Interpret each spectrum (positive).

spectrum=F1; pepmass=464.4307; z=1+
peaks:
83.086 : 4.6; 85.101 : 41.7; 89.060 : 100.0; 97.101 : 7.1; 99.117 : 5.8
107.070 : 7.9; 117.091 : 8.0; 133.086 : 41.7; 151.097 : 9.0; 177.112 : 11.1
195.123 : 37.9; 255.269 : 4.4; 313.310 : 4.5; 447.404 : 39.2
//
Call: Tentatively 2-[2-[2-(2-octadecoxyethoxy)ethoxy]ethoxy]ethanol, CCCCCCCCCCCCCCCCCCOCCOCCOCCOCCO or a related isomer (C26H54O5, [M+NH4]+). Likely class: Organooxygen compounds. Confidence 0.69. RT 12.7 min.
Peaks: 447.404 C26H55O5+ (loss of NH3); 255.269 C17H35O+; 195.123 C8H19O5+; 151.097 C6H15O4+; 117.091 C6H13O2+; 107.070 C4H11O3+; 99.117 C7H15+; 97.101 C7H13+; 85.101 C6H13+; 83.086 C6H11+
Possible structures for C26H54O5 [M+NH4]+ (probability): 2-[2-[2-(2-octadecoxyethoxy)ethoxy]ethoxy]ethanol, CCCCCCCCCCCCCCCCCCOCCOCCOCCOCCO: 0.69; something else: 0.31

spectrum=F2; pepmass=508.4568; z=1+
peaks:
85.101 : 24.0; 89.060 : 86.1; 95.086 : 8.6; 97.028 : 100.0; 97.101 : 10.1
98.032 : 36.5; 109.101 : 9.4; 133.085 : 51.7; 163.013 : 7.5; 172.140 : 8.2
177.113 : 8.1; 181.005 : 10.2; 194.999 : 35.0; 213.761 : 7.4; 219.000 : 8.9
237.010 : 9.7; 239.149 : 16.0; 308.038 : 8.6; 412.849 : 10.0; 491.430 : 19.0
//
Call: Tentatively 2-[2-[2-[2-(2-octadecoxyethoxy)ethoxy]ethoxy]ethoxy]ethanol, CCCCCCCCCCCCCCCCCCOCCOCCOCCOCCOCCO or a related isomer (C28H58O6, [M+NH4]+). Confidence 0.51. RT 12.7 min.
Peaks: 491.430 C28H59O6+ (loss of NH3); 239.149 C10H23O6+; 109.101 C8H13+; 97.101 C7H13+; 97.028 C5H5O2+; 95.086 C7H11+; 85.101 C6H13+
Possible structures for C28H58O6 [M+NH4]+ (probability): 2-[2-[2-[2-(2-octadecoxyethoxy)ethoxy]ethoxy]ethoxy]ethanol, CCCCCCCCCCCCCCCCCCOCCOCCOCCOCCOCCO: 0.36; something else: 0.64

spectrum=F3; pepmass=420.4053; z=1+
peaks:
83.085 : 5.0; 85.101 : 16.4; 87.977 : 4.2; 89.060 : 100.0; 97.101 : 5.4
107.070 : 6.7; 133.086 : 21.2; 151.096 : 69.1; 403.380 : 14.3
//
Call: Tentatively 2-[2-(2-octadecoxyethoxy)ethoxy]ethanol, CCCCCCCCCCCCCCCCCCOCCOCCOCCO or a related isomer (C24H50O4, [M+NH4]+). Confidence 0.66. RT 12.7 min.
Peaks: 151.096 C6H15O4+; 107.070 C4H11O3+; 97.101 C7H13+; 85.101 C6H13+; 83.085 C6H11+
Possible structures for C24H50O4 [M+NH4]+ (probability): 2-[2-(2-octadecoxyethoxy)ethoxy]ethanol, CCCCCCCCCCCCCCCCCCOCCOCCOCCO: 0.66; CC(C)CCCCCCCCCCCCCCCOCCOCCOCCO (in silico): 0.03; something else: 0.31

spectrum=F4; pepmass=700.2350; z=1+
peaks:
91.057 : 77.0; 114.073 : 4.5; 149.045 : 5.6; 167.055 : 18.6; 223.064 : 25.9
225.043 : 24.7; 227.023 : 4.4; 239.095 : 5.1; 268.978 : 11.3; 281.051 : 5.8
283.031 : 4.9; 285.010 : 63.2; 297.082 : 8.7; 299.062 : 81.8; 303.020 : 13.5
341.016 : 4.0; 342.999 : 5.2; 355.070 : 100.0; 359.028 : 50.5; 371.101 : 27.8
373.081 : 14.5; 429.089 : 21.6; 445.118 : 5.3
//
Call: Reads as siloxane background ion. Confidence 0.95. RT 12.8 min.

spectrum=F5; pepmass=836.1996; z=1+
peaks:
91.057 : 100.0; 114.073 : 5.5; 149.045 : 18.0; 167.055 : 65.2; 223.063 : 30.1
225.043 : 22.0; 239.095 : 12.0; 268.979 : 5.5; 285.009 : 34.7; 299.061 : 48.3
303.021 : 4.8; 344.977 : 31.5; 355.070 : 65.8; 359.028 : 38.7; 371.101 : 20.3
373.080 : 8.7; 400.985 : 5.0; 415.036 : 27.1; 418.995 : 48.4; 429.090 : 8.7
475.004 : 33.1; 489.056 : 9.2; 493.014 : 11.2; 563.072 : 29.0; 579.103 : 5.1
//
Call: Reads as siloxane background ion. Confidence 0.95. RT 12.8 min.

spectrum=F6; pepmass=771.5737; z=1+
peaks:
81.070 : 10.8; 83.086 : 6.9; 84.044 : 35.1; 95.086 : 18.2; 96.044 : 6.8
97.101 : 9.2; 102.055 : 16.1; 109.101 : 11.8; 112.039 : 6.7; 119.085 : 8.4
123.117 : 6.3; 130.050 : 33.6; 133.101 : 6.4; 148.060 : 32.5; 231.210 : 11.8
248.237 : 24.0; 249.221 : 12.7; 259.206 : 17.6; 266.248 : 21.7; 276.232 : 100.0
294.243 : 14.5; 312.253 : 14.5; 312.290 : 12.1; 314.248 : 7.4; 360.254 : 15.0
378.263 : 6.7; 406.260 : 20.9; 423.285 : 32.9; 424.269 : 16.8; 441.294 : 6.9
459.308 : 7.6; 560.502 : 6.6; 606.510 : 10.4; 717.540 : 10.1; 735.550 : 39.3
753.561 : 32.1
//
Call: C42H79N2O10+; most likely C42H78N2O10 as [M+H]+. No structure assigned. Confidence 0.80. RT 12.8 min.
Peaks: 753.561 C42H77N2O9+ (loss of H2O); 735.550 C42H75N2O8+ (loss of 2 H2O); 717.540 C42H73N2O7+ (loss of 3 H2O); 606.510 C37H68NO5+; 560.502 C36H66NO3+; 424.269 C23H38NO6+; 423.285 C23H39N2O5+; 406.260 C23H36NO5+; 378.263 C22H36NO4+; 360.254 C22H34NO3+; 314.248 C21H32NO+; 312.290 C19H38NO2+; 312.253 C18H34NO3+; 294.243 C18H32NO2+; 276.232 C18H30NO+; 266.248 C17H32NO+; 259.206 C18H27O+; 249.221 C17H29O+; 248.237 C17H30N+; 231.210 C17H27+; 148.060 C5H10NO4+; 130.050 C5H8NO3+; 123.117 C9H15+; 119.085 C9H11+; 112.039 C5H6NO2+; 109.101 C8H13+; 102.055 C4H8NO2+; 97.101 C7H13+; 96.044 C5H6NO+; 95.086 C7H11+; 84.044 C4H6NO+; 83.086 C6H11+; 81.070 C6H9+

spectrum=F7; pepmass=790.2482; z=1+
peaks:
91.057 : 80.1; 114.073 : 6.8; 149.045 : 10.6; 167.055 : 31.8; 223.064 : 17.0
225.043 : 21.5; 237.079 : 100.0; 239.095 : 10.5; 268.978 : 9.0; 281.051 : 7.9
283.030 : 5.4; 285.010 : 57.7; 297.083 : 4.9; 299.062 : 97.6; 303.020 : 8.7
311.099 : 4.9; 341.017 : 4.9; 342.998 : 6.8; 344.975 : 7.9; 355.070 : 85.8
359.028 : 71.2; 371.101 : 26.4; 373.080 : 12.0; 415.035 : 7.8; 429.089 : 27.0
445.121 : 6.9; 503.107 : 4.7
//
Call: Reads as siloxane background ion. Confidence 0.95. RT 12.9 min.

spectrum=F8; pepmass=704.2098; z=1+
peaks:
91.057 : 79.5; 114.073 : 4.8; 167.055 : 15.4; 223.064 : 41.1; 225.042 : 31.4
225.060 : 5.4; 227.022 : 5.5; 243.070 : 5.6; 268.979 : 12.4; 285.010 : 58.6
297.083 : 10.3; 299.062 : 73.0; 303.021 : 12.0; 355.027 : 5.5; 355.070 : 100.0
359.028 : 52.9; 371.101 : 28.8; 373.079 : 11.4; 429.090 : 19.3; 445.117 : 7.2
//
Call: Reads as siloxane background ion. Confidence 0.95. RT 12.9 min.

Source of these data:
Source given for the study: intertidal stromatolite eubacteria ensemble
Mass spectrometer: Q Exactive
Study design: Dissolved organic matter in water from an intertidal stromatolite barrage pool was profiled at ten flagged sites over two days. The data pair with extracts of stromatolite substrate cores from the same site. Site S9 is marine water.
Site: S8
Extract: methanol (100%)
Setting: stromatolite barrage pool
Method: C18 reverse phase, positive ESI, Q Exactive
Material: pool water (dissolved organic matter)
Dataset: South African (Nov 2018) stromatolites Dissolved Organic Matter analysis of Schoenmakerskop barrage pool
